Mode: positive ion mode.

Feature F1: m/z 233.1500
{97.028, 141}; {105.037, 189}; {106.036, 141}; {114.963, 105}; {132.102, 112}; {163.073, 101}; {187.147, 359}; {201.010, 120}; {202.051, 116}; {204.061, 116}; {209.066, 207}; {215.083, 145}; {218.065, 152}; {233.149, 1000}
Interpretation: Composition C10H21N2O4+; not identified further. This scan alone may not settle the call. Retention time: 34 s.

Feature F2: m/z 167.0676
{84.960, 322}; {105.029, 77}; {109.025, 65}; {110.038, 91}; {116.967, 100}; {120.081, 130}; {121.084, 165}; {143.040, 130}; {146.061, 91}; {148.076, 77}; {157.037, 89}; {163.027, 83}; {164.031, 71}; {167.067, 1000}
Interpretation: Reads as inorganic or metal-containing ion. This scan alone may not settle the call. Retention time: 38 s.

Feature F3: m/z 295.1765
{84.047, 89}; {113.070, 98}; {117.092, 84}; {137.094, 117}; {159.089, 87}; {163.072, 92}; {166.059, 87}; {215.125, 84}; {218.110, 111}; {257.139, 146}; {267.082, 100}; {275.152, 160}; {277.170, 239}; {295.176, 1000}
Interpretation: Small ions: 113.070 C5H9N2O+. No confident formula. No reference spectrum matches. Retention time: 41 s.

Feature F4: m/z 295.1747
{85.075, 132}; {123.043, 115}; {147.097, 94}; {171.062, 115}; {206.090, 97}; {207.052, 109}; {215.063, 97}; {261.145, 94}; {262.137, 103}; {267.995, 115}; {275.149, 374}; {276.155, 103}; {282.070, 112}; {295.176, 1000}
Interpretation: No confident formula. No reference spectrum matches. Retention time: 42 s.

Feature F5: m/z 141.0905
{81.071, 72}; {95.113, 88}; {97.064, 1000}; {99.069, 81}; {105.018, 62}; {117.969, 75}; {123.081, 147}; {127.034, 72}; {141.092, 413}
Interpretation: Ion formula probably C8H13O2+. Retention time: 44 s.
Fragment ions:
- 97.064 = C6H9O+ (C2H4O lost)
- 123.081 = C8H11O+ (H2O lost)
- 141.092 = C8H13O2+ (precursor)

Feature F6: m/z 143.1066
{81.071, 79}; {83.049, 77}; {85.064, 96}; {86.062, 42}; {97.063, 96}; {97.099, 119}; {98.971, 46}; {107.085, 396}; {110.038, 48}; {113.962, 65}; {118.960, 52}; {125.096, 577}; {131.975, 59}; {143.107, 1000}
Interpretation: Composition C8H15O2+; not identified further. This scan alone may not settle the call. Retention time: 54 s.
Fragment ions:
- 83.049 = C5H7O+ (C3H8O lost)
- 107.085 = C8H11+ (2 H2O lost)
- 125.096 = C8H13O+ (H2O lost)
- 143.107 = C8H15O2+ (precursor)

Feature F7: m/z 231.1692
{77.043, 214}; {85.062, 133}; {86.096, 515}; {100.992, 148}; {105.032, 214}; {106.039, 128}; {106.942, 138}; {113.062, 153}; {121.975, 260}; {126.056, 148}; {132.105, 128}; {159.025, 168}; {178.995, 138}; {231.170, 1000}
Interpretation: Composition C11H23N2O3+; not identified further. This scan alone may not settle the call. Retention time: 54 s.

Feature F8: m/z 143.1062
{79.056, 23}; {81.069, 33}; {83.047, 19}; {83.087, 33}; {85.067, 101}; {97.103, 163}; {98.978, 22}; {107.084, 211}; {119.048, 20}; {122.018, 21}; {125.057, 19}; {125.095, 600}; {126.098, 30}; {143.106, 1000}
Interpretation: Likely formula C8H14O2 ([M+H]+, ion C8H15O2+). This scan alone may not settle the call. Retention time: 55 s.
Fragment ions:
- 125.095 = C8H13O+ (H2O lost)
- 143.106 = C8H15O2+ (precursor)
Possible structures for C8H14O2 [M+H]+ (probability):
- 28% CCCC1CCCC(=O)O1
- 15% gamma-Octanolactone, CCCCC1CCC(=O)O1
- 8% 6,7-dimethyloxepan-2-one, CC1CCCC(=O)OC1C
- 49% something else

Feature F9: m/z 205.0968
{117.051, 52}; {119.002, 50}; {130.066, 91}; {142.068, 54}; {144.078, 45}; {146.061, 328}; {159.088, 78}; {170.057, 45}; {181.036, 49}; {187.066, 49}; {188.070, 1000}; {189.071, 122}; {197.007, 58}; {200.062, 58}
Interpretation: [M+H]+ of C11H12N2O2, probably Tryptophan, NC(Cc1c[nH]c2ccccc12)C(=O)O. Likely class: Indoles and derivatives. This scan alone may not settle the call. Retention time: 55 s.
Fragment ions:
- 146.061 = C9H8NO+ (C2H5NO lost)
- 188.070 = C11H10NO2+ (NH3 lost)
Possible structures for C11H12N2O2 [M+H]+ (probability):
- 87% Tryptophan, NC(Cc1c[nH]c2ccccc12)C(=O)O
- 13% something else

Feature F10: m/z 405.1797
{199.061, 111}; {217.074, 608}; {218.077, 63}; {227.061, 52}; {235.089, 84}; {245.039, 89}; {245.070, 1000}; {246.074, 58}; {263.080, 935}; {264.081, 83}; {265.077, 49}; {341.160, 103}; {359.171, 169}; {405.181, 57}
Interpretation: Ion formula probably C24H25N2O4+. This scan alone may not settle the call. Retention time: 57 s.
Fragment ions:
- 217.074 = C12H11NO3+•
- 245.070 = C16H9N2O+
- 405.181 = C24H25N2O4+ (precursor)

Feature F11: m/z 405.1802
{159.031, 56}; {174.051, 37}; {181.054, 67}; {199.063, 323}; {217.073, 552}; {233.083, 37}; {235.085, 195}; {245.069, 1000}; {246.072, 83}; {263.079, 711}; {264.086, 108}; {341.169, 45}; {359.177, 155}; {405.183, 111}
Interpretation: Ion formula probably C24H25N2O4+. This scan alone may not settle the call. Retention time: 57 s.

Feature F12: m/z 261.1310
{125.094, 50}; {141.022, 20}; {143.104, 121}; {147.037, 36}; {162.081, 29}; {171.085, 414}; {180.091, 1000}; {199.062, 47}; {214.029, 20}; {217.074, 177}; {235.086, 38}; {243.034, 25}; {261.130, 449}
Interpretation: Ion formula probably C10H22NaO6+. Another ion of the same compound would help confirm this. Some main peaks are unassigned, so the spectrum may be mixed. Retention time: 58 s.

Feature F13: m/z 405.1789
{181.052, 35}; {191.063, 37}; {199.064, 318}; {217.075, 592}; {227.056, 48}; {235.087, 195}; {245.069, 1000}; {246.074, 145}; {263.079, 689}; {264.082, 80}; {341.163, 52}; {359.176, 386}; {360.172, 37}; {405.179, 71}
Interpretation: Ion formula probably C24H25N2O4+. This scan alone may not settle the call. Retention time: 58 s.

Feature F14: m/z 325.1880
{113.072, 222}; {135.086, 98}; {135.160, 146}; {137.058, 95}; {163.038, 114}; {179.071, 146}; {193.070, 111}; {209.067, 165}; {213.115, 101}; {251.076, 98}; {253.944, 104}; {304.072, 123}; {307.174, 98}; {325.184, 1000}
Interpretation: No confident formula. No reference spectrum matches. Retention time: 63 s.

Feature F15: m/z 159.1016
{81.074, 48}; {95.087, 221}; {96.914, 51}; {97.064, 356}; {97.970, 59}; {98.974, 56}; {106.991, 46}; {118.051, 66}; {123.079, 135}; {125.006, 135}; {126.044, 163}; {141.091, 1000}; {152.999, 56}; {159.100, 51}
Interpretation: Likely formula C8H14O3 ([M+H]+, ion C8H15O3+). This scan alone may not settle the call. Retention time: 65 s.
Fragment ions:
- 97.064 = C6H9O+ (C2H6O2 lost)
- 141.091 = C8H13O2+ (H2O lost)
- 159.100 = C8H15O3+ (precursor)

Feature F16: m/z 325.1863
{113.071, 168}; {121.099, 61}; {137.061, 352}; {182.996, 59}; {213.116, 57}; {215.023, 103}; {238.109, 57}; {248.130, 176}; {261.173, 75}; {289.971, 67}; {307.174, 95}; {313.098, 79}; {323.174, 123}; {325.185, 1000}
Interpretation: Small ions: 113.071 C5H9N2O+. No confident formula. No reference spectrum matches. Retention time: 66 s.

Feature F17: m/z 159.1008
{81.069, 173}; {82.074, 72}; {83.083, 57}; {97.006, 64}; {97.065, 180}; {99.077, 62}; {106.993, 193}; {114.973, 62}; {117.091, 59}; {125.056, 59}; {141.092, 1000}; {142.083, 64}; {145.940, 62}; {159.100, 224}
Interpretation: Composition C8H15O3+; not identified further. This scan alone may not settle the call. Retention time: 66 s.

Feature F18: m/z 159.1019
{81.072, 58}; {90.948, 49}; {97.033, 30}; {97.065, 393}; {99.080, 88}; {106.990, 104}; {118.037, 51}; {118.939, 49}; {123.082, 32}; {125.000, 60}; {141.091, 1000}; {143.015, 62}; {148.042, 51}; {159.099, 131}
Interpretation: Likely formula C8H14O3 ([M+H]+, ion C8H15O3+). This scan alone may not settle the call. Retention time: 68 s.
Fragment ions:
- 97.065 = C6H9O+ (C2H6O2 lost)
- 99.080 = C6H11O+ (C2H4O2 lost)
- 141.091 = C8H13O2+ (H2O lost)

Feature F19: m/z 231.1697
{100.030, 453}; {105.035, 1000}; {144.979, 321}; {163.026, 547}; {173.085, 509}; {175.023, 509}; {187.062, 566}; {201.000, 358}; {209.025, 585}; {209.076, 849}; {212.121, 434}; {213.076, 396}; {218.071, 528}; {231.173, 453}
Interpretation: Composition C11H23N2O3+; not identified further. This scan alone may not settle the call. Some main peaks are unassigned, so the spectrum may be mixed. Retention time: 70 s.

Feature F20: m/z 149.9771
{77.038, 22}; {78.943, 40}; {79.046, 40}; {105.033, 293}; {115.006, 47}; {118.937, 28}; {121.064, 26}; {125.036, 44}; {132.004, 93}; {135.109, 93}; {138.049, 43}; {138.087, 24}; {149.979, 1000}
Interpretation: No confident formula. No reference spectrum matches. Retention time: 86 s.

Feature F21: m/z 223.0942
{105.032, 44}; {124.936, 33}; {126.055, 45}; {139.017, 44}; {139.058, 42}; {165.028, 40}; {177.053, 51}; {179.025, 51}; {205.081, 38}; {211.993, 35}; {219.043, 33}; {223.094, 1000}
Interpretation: Ion formula probably C10H16NaO4+. This scan alone may not settle the call. Retention time: 87 s.

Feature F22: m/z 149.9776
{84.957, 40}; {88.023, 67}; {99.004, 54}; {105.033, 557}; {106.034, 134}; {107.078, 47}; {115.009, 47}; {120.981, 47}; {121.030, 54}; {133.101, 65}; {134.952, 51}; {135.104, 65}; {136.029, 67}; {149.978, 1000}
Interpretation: No confident formula. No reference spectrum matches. Retention time: 87 s.

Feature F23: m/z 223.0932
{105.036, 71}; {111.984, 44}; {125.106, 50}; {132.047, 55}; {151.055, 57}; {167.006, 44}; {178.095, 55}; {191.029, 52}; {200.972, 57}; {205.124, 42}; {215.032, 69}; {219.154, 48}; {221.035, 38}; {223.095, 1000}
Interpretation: Ion formula probably C10H16NaO4+. This scan alone may not settle the call. Retention time: 87 s.

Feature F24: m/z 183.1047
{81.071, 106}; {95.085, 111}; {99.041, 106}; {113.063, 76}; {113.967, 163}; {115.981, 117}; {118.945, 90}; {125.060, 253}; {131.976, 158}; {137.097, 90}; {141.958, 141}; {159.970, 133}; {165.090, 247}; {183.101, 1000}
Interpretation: No confident formula. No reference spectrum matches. Retention time: 88 s.

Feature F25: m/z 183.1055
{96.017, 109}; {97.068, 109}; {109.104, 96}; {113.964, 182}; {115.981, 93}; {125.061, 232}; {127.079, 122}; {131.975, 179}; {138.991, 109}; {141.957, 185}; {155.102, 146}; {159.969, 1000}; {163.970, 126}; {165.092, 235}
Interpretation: Reads as inorganic or metal-containing ion. This scan alone may not settle the call. Retention time: 89 s.

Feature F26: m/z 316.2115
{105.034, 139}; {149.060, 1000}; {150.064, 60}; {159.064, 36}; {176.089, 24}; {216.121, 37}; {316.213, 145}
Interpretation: Composition C16H30NO5+; not identified further. This scan alone may not settle the call. Retention time: 91 s.
Fragment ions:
- 105.034 = C7H5O+
- 149.060 = C9H9O2+
- 316.213 = C16H30NO5+ (precursor)

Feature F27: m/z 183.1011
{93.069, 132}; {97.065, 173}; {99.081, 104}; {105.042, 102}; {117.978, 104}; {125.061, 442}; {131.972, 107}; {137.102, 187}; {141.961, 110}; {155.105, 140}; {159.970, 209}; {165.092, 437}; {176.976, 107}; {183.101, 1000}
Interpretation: Composition C10H15O3+; not identified further. This scan alone may not settle the call. Retention time: 97 s.

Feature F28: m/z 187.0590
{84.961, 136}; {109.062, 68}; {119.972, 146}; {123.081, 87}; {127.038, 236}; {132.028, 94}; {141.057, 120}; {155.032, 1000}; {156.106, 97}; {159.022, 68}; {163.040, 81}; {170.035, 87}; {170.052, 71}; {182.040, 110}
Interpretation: Losses from the precursor: CH4O to 155.032, C2H4O2 to 127.038. Small ions: 127.038 C6H7O3+. No confident formula. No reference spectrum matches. Retention time: 100 s.

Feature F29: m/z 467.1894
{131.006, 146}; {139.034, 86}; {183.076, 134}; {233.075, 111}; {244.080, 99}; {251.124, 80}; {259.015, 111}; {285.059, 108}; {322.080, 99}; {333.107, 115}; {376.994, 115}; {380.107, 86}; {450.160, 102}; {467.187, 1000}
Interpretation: Ion formula probably C21H32NaO10+. This scan alone may not settle the call. Retention time: 102 s.

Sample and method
Sample origin: Homo sapiens
Acquired on: maXis
Study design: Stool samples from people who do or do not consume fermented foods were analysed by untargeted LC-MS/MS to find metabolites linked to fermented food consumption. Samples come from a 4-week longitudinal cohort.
Material: feces
Dataset: Danone fermentation study
Repository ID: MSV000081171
